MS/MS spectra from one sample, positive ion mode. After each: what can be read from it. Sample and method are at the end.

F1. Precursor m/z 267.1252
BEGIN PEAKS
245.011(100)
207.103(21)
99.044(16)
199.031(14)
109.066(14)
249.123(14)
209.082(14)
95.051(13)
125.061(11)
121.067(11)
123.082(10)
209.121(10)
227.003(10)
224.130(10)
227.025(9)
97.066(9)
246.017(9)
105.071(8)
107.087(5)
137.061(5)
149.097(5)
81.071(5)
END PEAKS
Losses from the precursor: C6H10O4 to 121.067. By mass alone: 137.061 C8H9O2+. It comes off at 82 s.

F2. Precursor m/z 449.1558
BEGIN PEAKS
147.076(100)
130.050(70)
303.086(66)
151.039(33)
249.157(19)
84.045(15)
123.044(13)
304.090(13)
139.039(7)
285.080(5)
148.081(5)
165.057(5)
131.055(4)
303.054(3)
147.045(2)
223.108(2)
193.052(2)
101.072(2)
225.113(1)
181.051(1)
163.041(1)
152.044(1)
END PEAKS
Likely formula C21H24N2O9 ([M+H]+, ion C21H25N2O9+). It comes off at 82 s.
Structure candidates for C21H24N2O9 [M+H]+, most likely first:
- 0.15 NC(=O)CCC(NCc1c(O)cc(O)c2c1OC(c1ccc(O)c(O)c1)C(O)C2)C(=O)O (in silico)
- 0.85 not listed
Annotated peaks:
- 303.086 C16H15O6+
- 151.039 C8H7O3+
- 147.076 C5H11N2O3+
- 139.039 C7H7O3+
- 130.050 C5H8NO3+
- 123.044 C7H7O2+
- 84.045 C4H6NO+

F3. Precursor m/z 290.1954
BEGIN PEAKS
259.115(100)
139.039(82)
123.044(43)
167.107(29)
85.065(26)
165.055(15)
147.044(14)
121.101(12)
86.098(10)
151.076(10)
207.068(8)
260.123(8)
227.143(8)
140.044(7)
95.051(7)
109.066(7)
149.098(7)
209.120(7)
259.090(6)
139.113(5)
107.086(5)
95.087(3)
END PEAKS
Best ion formula, uncertain: C14H28NO5+. This ion alone may not settle the call. It comes off at 82 s.
Annotated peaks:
- 151.076 C9H11O2+
- 147.044 C9H7O2+
- 139.039 C7H7O3+
- 123.044 C7H7O2+
- 107.086 C8H11+
- 85.065 C5H9O+

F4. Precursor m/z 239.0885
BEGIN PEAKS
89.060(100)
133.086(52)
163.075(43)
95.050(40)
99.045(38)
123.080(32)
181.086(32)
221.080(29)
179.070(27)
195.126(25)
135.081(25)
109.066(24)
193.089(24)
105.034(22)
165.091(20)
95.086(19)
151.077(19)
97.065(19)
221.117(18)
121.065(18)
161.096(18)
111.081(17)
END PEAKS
Ranked ion formulas (unconfirmed): C10H16NaO5+ (score 0.16, explains 69%). By mass alone: 133.086 C6H13O3+, 111.081 C7H11O+, 99.045 C5H7O2+, 97.065 C6H9O+, 95.086 C7H11+, 95.050 C6H7O+, 89.060 C4H9O2+. Often a marker: 133.086 (polyethylene glycol unit), 89.060 (polyethylene glycol unit); isomers are possible. It comes off at 83 s.

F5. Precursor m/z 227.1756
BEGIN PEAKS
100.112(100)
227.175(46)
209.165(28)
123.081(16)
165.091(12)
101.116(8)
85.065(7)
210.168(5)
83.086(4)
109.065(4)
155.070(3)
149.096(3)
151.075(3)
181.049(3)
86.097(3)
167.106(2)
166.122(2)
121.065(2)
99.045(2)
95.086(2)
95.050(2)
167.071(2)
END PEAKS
Likely formula C12H22N2O2 ([M+H]+, ion C12H23N2O2+). It comes off at 84 s.
Structure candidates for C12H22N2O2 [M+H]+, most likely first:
- 0.36 1,8-diazacyclotetradecane-2,7-dione, O=C1CCCCC(=O)NCCCCCCN1
- 0.64 not listed
Annotated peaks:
- 227.175 precursor
- 209.165 C12H21N2O+ (loss of H2O)
- 100.112 C6H14N+
- 85.065 C5H9O+
- 83.086 C6H11+

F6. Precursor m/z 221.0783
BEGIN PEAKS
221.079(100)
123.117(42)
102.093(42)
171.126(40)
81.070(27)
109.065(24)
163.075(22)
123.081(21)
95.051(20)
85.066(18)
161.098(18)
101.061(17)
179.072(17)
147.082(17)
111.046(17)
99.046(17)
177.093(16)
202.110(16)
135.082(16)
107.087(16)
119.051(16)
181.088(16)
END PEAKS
Best ion formula, uncertain: C10H14NaO4+. This scan alone may not settle the call. Much of the strong signal is not assigned to this ion. It comes off at 84 s.

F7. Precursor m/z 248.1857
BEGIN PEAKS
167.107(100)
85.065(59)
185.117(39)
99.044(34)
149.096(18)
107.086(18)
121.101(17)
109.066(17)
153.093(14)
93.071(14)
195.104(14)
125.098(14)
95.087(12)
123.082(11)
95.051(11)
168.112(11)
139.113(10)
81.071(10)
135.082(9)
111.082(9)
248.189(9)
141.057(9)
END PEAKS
Likely formula C12H22O4 ([M+NH4]+, ion C12H26NO4+). It comes off at 85 s.
Annotated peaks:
- 185.117 C10H17O3+ (loss of C2H9NO)
- 167.107 C10H15O2+ (loss of C2H11NO2)
- 149.096 C10H13O+ (loss of C2H13NO3)
- 107.086 C8H11+
- 99.044 C5H7O2+
- 85.065 C5H9O+

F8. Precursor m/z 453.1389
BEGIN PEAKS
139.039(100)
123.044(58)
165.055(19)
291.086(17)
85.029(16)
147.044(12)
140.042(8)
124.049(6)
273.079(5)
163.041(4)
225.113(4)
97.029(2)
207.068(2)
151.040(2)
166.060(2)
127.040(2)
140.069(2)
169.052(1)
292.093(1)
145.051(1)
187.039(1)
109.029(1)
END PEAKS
[M+H]+ of C21H24O11; a weak lead is Catechin 7-O-glucopyranoside, OCC1OC(Oc2cc(O)c3c(c2)OC(c2ccc(O)c(O)c2)C(O)C3)C(O)C(O)C1O or something close to it. Likely class: Flavonoids. It comes off at 86 s.
Structure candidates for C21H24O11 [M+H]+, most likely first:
- 0.50 Catechin 7-O-glucopyranoside, OCC1OC(Oc2cc(O)c3c(c2)OC(c2ccc(O)c(O)c2)C(O)C3)C(O)C(O)C1O
- 0.17 Catechin-5-O-glucoside, OCC1OC(Oc2cc(O)cc3c2CC(O)C(c2ccc(O)c(O)c2)O3)C(O)C(O)C1O
- 0.07 Catechin 4'-O-glucopyranoside, OCC1OC(Oc2ccc(C3Oc4cc(O)cc(O)c4CC3O)cc2O)C(O)C(O)C1O
- 0.05 Catechin 3'-glucoside, OCC1OC(Oc2cc(C3Oc4cc(O)cc(O)c4CC3O)ccc2O)C(O)C(O)C1O
- 0.21 not listed
Annotated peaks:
- 291.086 C15H15O6+
- 225.113 C12H17O4+
- 165.055 C9H9O3+
- 147.044 C9H7O2+
- 139.039 C7H7O3+
- 123.044 C7H7O2+
- 85.029 C4H5O2+

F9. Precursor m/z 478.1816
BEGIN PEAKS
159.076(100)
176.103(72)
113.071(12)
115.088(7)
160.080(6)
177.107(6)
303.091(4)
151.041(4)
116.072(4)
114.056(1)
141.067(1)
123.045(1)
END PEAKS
By mass alone: 159.076 C6H11N2O3+, 113.071 C5H9N2O+. It comes off at 87 s.

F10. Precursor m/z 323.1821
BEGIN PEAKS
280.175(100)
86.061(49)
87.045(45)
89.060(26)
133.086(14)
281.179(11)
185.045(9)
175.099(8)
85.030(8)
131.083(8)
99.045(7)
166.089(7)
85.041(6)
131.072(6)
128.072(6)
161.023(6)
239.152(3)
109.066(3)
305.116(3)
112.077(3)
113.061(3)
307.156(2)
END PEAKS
By mass alone: 89.060 C4H9O2+, 87.045 C4H7O2+, 86.061 C4H8NO+. Often a marker: 89.060 (polyethylene glycol unit); isomers are possible. It comes off at 88 s.

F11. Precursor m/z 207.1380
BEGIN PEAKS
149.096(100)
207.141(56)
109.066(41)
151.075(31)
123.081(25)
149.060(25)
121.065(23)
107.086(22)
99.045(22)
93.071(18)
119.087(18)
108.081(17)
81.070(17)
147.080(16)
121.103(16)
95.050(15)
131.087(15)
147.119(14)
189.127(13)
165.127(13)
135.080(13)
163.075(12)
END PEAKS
Losses from the precursor: H2O to 189.127, C2H2O to 165.127, C4H8 to 151.075. By mass alone: 121.065 C8H9O+, 107.086 C8H11+, 99.045 C5H7O2+, 95.050 C6H7O+, 81.070 C6H9+. It comes off at 89 s.

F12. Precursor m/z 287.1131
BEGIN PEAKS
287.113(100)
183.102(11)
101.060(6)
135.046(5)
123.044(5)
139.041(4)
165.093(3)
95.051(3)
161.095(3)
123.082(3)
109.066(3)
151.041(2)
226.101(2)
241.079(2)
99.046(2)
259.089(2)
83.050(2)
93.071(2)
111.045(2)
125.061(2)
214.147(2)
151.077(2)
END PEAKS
Best ion formula, uncertain: C13H19O7+. It comes off at 89 s.

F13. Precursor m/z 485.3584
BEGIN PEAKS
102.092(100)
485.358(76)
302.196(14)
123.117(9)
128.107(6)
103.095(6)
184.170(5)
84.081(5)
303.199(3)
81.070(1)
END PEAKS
[M+H]+ of C26H48N2O6, probably CC1(C)CC(OC(=O)CCC(=O)OC2CC(C)(C)N(CCO)C(C)(C)C2)CC(C)(C)N1CCO. Likely class: Piperidines. It comes off at 91 s.
Structure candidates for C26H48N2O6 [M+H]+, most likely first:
- 0.72 CC1(C)CC(OC(=O)CCC(=O)OC2CC(C)(C)N(CCO)C(C)(C)C2)CC(C)(C)N1CCO
- 0.04 CCON1C(C)(C)CC(OC(=O)CCC(=O)OC2CC(C)(C)N(OCC)C(C)(C)C2)CC1(C)C
- 0.24 not listed
Annotated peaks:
- 485.358 precursor
- 302.196 C15H28NO5+
- 184.170 C11H22NO+
- 128.107 C7H14NO+
- 123.117 C9H15+
- 102.092 C5H12NO+
- 84.081 C5H10N+ tetrahydropyridinium (piperidine type)

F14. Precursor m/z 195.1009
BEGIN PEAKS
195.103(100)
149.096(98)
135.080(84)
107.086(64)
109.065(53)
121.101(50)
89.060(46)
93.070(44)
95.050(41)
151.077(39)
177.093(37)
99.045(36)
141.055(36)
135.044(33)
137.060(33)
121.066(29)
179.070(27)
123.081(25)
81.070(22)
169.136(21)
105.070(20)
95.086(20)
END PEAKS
Likely formula C11H14O3 ([M+H]+, ion C11H15O3+). This scan alone may not settle the call. It comes off at 91 s.
Annotated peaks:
- 195.103 precursor
- 179.070 C10H11O3+ (loss of CH4)
- 149.096 C10H13O+ (loss of CH2O2)
- 141.055 C7H9O3+ (loss of C4H6)
- 137.060 C8H9O2+ (loss of C3H6O)
- 135.044 C8H7O2+ (loss of C3H8O)
- 109.065 C7H9O+ (loss of C4H6O2)
- 107.086 C8H11+ (loss of C3H4O3)
- 105.070 C8H9+ (loss of C3H6O3)
- 99.045 C5H7O2+ (loss of C6H8O)
- 95.086 C7H11+
- 95.050 C6H7O+
- 93.070 C7H9+
- 81.070 C6H9+

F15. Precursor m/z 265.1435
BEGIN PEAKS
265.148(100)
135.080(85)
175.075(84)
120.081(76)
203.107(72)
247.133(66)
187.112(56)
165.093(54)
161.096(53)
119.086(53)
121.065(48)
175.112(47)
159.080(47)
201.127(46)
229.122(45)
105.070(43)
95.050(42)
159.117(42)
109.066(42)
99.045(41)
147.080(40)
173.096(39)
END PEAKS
Losses from the precursor: H2O to 247.133, 2 H2O to 229.122, CH2O2 + H2O to 201.127, C6H10O4 to 119.086. By mass alone: 159.117 C12H15+, 121.065 C8H9O+, 120.081 C8H10N+, 119.086 C9H11+, 105.070 C8H9+, 99.045 C5H7O2+, 95.050 C6H7O+. Often a marker: 120.081 (phenylalanine immonium); isomers are possible. It comes off at 93 s.

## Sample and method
Source given for the study: environmental samples
MS platform: Q-Exactive
Preparation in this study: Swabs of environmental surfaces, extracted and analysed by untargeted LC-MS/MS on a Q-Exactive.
Setting: human habitat
Material: environmental swab
Project: MS Human Habitat Group 2
Keywords: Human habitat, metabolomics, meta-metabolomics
